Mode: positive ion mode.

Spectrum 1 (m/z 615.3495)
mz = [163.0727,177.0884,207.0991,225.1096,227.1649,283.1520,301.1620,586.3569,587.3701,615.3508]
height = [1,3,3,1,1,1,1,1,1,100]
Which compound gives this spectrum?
Likely formula C33H52O9 ([M+Na]+, ion C33H52NaO9+). Likely class: Steroids and steroid derivatives. Another ion of the same compound would help confirm this. Elutes at 313 s.
Fragment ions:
  615.3508 = precursor
  301.1620 = C13H26NaO6+
  283.1520 = C13H24NaO5+
  227.1649 = C13H23O3+
  225.1096 = C10H18NaO4+
  207.0991 = C10H16NaO3+
  177.0884 = C9H14NaO2+
  163.0727 = C8H12NaO2+

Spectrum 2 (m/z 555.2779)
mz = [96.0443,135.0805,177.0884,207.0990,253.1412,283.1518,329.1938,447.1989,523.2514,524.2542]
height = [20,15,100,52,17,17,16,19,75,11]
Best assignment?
Neutral losses: CH4O to 523.2514. By mass alone: 135.0805 C9H11O+, 96.0443 C5H6NO+. Elutes at 314 s.

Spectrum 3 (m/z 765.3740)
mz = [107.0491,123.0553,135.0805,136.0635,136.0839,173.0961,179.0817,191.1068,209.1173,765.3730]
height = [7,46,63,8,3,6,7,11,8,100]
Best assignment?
By mass alone: 135.0805 C9H11O+, 123.0553 C6H7N2O+, 107.0491 C7H7O+. Elutes at 319 s.

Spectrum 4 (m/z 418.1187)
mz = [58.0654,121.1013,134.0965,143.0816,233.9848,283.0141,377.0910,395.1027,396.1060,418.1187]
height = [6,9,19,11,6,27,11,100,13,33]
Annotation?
By mass alone: 143.0816 C6H11N2O2+, 134.0965 C9H12N+, 121.1013 C9H13+, 58.0654 C3H8N+. Elutes at 320 s.

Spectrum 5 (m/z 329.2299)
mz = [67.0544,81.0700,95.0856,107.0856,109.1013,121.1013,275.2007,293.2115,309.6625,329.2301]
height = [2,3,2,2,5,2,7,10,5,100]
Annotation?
Likely formula C16H34O5 ([M+Na]+, ion C16H34NaO5+). Likely class: Organooxygen compounds. Another ion of the same compound would help confirm this. Elutes at 322 s.
Fragment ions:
  329.2301 = precursor
  121.1013 = C9H13+
  109.1013 = C8H13+
  107.0856 = C8H11+
  95.0856 = C7H11+
  81.0700 = C6H9+
  67.0544 = C5H7+

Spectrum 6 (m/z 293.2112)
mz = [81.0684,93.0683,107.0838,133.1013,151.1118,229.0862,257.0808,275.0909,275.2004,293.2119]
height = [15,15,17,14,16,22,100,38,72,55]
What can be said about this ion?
The ion is C18H29O3+. A better scan would help confirm this. Much of the strong signal is not assigned to this ion. Elutes at 322 s.

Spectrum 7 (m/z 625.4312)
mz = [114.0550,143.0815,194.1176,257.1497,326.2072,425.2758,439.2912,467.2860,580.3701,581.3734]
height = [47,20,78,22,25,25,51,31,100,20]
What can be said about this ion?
By mass alone: 143.0815 C6H11N2O2+, 114.0550 C5H8NO2+. Elutes at 326 s.

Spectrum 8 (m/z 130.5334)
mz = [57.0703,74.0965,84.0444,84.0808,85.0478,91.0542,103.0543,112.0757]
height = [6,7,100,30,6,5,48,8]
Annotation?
No annotation. Elutes at 332 s.

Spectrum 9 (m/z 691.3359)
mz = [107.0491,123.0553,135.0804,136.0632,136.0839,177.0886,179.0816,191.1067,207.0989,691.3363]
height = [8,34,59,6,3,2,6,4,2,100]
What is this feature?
By mass alone: 135.0804 C9H11O+, 123.0553 C6H7N2O+, 107.0491 C7H7O+. Candidate ion formulas, none certain: C40H48N2NaO7+ (score 0.09, explains 100%). Elutes at 334 s.

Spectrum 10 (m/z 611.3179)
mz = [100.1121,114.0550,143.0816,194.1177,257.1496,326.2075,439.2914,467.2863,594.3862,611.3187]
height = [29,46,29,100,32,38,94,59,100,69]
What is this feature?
By mass alone: 143.0816 C6H11N2O2+, 114.0550 C5H8NO2+, 100.1121 C6H14N+. Elutes at 342 s.

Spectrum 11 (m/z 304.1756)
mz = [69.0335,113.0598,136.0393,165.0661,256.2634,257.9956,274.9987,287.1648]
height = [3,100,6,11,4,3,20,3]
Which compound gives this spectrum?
Tentatively C=C(C)C(=O)OCCOCCOCCOC(=O)C(=C)C or a related isomer (C14H22O6, [M+NH4]+). Elutes at 344 s.
Fragment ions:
  113.0598 = C6H9O2+
Candidates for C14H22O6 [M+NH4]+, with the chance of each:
  C=C(C)C(=O)OCCOCCOCCOC(=O)C(=C)C, p=44%
  something else, p=56%

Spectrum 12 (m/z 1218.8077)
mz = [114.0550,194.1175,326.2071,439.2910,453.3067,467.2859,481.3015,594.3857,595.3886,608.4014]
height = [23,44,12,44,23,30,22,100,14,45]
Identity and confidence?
By mass alone: 114.0550 C5H8NO2+. Elutes at 345 s.

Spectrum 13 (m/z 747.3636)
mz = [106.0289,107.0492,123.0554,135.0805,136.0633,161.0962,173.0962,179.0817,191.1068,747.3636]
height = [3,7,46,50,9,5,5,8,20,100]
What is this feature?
By mass alone: 135.0805 C9H11O+, 123.0554 C6H7N2O+, 107.0492 C7H7O+. Candidate ion formulas, none certain: C45H51N2O8+ (score 0.16, explains 95%). Elutes at 358 s.

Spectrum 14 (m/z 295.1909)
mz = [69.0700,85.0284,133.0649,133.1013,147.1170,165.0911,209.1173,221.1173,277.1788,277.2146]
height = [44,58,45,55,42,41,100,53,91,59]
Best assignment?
Likely formula C17H26O4 ([M+H]+, ion C17H27O4+). Elutes at 360 s.
Fragment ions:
  221.1173 = C13H17O3+ (loss of C4H10O)
  209.1173 = C12H17O3+ (loss of C5H10O)
  165.0911 = C10H13O2+
  147.1170 = C11H15+
  133.1013 = C10H13+
  133.0649 = C9H9O+
  85.0284 = C4H5O2+
  69.0700 = C5H9+

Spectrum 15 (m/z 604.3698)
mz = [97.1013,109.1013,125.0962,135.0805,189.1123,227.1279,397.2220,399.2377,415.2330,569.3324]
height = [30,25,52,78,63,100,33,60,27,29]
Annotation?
Ion formula probably C30H54NO11+. Elutes at 371 s.
Fragment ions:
  569.3324 = C30H49O10+ (loss of H2O + NH3)
  415.2330 = C21H35O8+
  399.2377 = C21H35O7+
  397.2220 = C21H33O7+
  227.1279 = C12H19O4+
  189.1123 = C9H17O4+
  135.0805 = C9H11O+
  125.0962 = C8H13O+
  109.1013 = C8H13+
  97.1013 = C7H13+

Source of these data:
Mass spectrometer: Q Exactive
Study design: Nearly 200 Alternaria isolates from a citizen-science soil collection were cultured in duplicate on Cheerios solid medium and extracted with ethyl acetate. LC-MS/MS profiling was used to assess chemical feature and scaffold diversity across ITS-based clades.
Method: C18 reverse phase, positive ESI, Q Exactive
Run type: blank
Dataset: Chemical and Genetic Fungal Diversity
